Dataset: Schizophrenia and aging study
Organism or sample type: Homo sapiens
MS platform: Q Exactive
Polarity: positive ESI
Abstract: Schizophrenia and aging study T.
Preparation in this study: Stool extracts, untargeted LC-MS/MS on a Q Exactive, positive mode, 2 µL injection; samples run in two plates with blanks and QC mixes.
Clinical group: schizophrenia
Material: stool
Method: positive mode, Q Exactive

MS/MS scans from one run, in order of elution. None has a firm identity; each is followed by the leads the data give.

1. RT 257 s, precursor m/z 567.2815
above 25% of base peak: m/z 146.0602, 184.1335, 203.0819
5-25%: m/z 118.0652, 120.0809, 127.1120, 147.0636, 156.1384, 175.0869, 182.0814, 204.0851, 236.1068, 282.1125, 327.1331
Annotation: Best ion formula, uncertain: C30H39N4O7+.
Peak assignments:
  327.1331 C18H19N2O4+
  282.1125 C17H16NO3+
  236.1068 C16H14NO+
  203.0819 C11H11N2O2+
  184.1335 C10H18NO2+
  182.0814 C9H12NO3+
  175.0869 C10H11N2O+
  156.1384 C9H18NO+
  146.0602 C9H8NO+
  127.1120 C8H15O+
  120.0809 C8H10N+
  118.0652 C8H8N+

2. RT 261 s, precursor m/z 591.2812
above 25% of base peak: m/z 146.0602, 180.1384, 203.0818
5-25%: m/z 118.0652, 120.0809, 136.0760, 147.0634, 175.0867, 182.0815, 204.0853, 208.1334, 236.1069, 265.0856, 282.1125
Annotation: Best ion formula, uncertain: C32H39N4O7+.
Peak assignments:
  282.1125 C17H16NO3+
  265.0856 C17H13O3+
  236.1069 C16H14NO+
  208.1334 C12H18NO2+
  203.0818 C11H11N2O2+
  182.0815 C9H12NO3+
  180.1384 C11H18NO+
  175.0867 C10H11N2O+
  146.0602 C9H8NO+
  136.0760 C8H10NO+
  120.0809 C8H10N+
  118.0652 C8H8N+

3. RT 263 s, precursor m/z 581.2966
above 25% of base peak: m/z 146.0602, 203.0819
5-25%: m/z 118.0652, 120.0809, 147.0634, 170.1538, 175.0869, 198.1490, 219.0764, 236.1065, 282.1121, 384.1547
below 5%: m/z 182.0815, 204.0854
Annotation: Best ion formula, uncertain: C31H41N4O7+.
Peak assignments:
  384.1547 C20H22N3O5+ loss of C11H19NO2
  282.1121 C17H16NO3+
  236.1065 C16H14NO+
  219.0764 C11H11N2O3+
  203.0819 C11H11N2O2+
  198.1490 C11H20NO2+
  182.0815 C9H12NO3+
  175.0869 C10H11N2O+
  170.1538 C10H20NO+
  146.0602 C9H8NO+
  120.0809 C8H10N+
  118.0652 C8H8N+

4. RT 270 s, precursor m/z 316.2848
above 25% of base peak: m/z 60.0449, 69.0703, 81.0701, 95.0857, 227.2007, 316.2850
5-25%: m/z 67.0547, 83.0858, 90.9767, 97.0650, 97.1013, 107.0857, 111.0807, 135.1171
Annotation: Ion C18H38NO3+, likely [M+H]+ of C18H37NO3; structure open.
Peak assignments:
  316.2850 precursor
  227.2007 C14H27O2+ loss of C4H11NO
  135.1171 C10H15+ loss of C8H23NO3
  111.0807 C7H11O+
  107.0857 C8H11+
  97.1013 C7H13+
  97.0650 C6H9O+
  95.0857 C7H11+
  83.0858 C6H11+
  81.0701 C6H9+
  69.0703 C5H9+
  67.0547 C5H7+
  60.0449 C2H6NO+

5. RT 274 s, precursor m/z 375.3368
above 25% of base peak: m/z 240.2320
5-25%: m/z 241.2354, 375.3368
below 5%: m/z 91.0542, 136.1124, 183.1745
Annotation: [M]+ of C24H43N2O; probably benzyl-[3-(dodecanoylamino)propyl]-dimethylazanium, CCCCCCCCCCCC(=O)NCCC[N+](C)(C)Cc1ccccc1 or a near isomer. Likely class: Benzene and substituted derivatives.
Peak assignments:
  375.3368 precursor
  240.2320 C15H30NO+ loss of C9H13N
Candidates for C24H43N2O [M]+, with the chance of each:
  benzyl-[3-(dodecanoylamino)propyl]-dimethylazanium, CCCCCCCCCCCC(=O)NCCC[N+](C)(C)Cc1ccccc1 (0.73)
  something else (0.27)

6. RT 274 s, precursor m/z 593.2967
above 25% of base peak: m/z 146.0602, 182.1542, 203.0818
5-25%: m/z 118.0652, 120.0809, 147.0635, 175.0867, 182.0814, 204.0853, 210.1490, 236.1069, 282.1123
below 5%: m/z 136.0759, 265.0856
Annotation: Best ion formula, uncertain: C32H41N4O7+.
Peak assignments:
  282.1123 C17H16NO3+
  265.0856 C17H13O3+
  236.1069 C16H14NO+
  210.1490 C12H20NO2+
  203.0818 C11H11N2O2+
  182.1542 C11H20NO+
  182.0814 C9H12NO3+
  175.0867 C10H11N2O+
  146.0602 C9H8NO+
  136.0759 C8H10NO+
  120.0809 C8H10N+
  118.0652 C8H8N+

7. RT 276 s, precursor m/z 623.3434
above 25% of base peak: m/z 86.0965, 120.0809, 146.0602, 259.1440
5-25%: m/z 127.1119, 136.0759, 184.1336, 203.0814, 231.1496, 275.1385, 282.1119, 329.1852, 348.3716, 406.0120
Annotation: Low-mass fragments fit 136.0759 C8H10NO+, 127.1119 C8H15O+, 120.0809 C8H10N+, 86.0965 C5H12N+. Commonly read as 120.0809 (phenylalanine immonium), 86.0965 (leucine or isoleucine immonium), though other structures fit.

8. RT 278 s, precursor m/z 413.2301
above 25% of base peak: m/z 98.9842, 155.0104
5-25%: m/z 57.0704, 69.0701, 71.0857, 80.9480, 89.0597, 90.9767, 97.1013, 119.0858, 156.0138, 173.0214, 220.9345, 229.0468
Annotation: Tentatively the lipid LPG O-12:1 (C18H37O8P, [M+H]+).
Peak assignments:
  229.0468 C6H14O7P+ loss of C12H24O
  173.0214 C3H10O6P+
  155.0104 C3H8O5P+
  119.0858 C9H11+
  98.9842 H4O4P+
  97.1013 C7H13+
  89.0597 C4H9O2+
  71.0857 C5H11+
  69.0701 C5H9+
  57.0704 C4H9+

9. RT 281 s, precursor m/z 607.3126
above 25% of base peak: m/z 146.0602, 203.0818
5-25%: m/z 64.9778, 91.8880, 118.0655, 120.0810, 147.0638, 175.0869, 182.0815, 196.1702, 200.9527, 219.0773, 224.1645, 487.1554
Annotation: Low-mass fragments fit 120.0810 C8H10N+, 118.0655 C8H8N+. Commonly read as 120.0810 (phenylalanine immonium), though other structures fit.

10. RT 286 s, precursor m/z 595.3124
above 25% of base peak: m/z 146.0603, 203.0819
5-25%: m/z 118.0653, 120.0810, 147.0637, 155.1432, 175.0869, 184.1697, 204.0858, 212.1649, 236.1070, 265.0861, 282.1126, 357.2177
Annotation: Low-mass fragments fit 155.1432 C10H19O+, 120.0810 C8H10N+, 118.0653 C8H8N+. Ranked ion formulas (unconfirmed): C32H43N4O7+ (97% of fragment height).

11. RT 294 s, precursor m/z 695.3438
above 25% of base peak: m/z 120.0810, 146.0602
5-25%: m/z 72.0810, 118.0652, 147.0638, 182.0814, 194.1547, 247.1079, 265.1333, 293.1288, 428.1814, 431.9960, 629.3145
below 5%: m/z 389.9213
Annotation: Low-mass fragments fit 120.0810 C8H10N+, 118.0652 C8H8N+, 72.0810 C4H10N+. Commonly read as 120.0810 (phenylalanine immonium), though other structures fit. Ranked ion formulas (unconfirmed): C27H55N2O18+ (82% of fragment height).

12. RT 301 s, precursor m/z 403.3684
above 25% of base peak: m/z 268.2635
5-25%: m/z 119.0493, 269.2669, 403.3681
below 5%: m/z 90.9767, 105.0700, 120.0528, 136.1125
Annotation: [M]+ of C26H47N2O; a weak lead is miramistin ion, CCCCCCCCCCCCCC(=O)NCCC[N+](C)(C)Cc1ccccc1 or something close to it. Likely class: Benzene and substituted derivatives.
Peak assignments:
  403.3681 precursor
  268.2635 C17H34NO+ loss of C9H13N
  119.0493 C8H7O+
Candidates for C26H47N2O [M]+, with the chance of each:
  miramistin ion, CCCCCCCCCCCCCC(=O)NCCC[N+](C)(C)Cc1ccccc1 (0.56)
  benzyl-dimethyl-[2-(tetradecanoylamino)propyl]azanium, CCCCCCCCCCCCCC(=O)NC(C)C[N+](C)(C)Cc1ccccc1 (0.07)
  something else (0.37)

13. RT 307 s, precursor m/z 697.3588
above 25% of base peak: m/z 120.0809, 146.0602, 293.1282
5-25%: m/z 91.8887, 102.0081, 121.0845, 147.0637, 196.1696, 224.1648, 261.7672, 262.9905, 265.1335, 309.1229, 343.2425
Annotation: Best ion formula, uncertain: C40H49N4O7+.
Peak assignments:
  343.2425 C26H31+
  309.1229 C18H17N2O3+
  293.1282 C18H17N2O2+
  265.1335 C17H17N2O+
  224.1648 C13H22NO2+
  196.1696 C12H22NO+
  146.0602 C9H8NO+
  120.0809 C8H10N+

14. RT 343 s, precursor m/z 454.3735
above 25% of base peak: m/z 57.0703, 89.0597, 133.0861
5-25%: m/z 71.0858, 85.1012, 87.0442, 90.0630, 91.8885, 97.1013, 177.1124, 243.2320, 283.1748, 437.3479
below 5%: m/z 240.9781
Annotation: [M+NH4]+ of C23H48O7; a weak lead is CCCCCCCCCCCOCCOCCOCCOCCOCCOCCO or something close to it. Likely class: Organooxygen compounds.
Peak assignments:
  437.3479 C23H49O7+ loss of NH3
  283.1748 C12H27O7+ loss of C11H25N
  243.2320 C15H31O2+
  177.1124 C8H17O4+
  133.0861 C6H13O3+
  97.1013 C7H13+
  89.0597 C4H9O2+
  87.0442 C4H7O2+
  85.1012 C6H13+
  71.0858 C5H11+
  57.0703 C4H9+
Candidates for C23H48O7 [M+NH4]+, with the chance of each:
  CCCCCCCCCCCOCCOCCOCCOCCOCCOCCO (0.66)
  something else (0.34)

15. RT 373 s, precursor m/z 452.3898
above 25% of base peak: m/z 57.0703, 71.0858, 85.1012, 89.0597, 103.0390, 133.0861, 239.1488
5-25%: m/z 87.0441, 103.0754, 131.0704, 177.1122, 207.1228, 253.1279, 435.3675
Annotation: Low-mass fragments fit 133.0861 C6H13O3+, 131.0704 C6H11O3+, 103.0754 C5H11O2+, 103.0390 C4H7O3+, 89.0597 C4H9O2+, 87.0441 C4H7O2+, 85.1012 C6H13+, 71.0858 C5H11+, 57.0703 C4H9+. Commonly read as 133.0861 (polyethylene glycol unit), 89.0597 (polyethylene glycol unit), though other structures fit.

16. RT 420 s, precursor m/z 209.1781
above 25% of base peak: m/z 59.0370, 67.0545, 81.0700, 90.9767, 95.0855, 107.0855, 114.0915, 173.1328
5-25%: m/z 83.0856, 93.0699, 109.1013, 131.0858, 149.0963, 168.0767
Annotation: No confident match or formula.

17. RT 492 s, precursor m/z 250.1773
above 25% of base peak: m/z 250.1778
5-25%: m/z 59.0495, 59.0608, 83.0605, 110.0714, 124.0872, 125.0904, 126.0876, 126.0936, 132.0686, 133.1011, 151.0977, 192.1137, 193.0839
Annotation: Best ion formula, uncertain: C13H25NNaO2+. This ion alone may not settle the call.
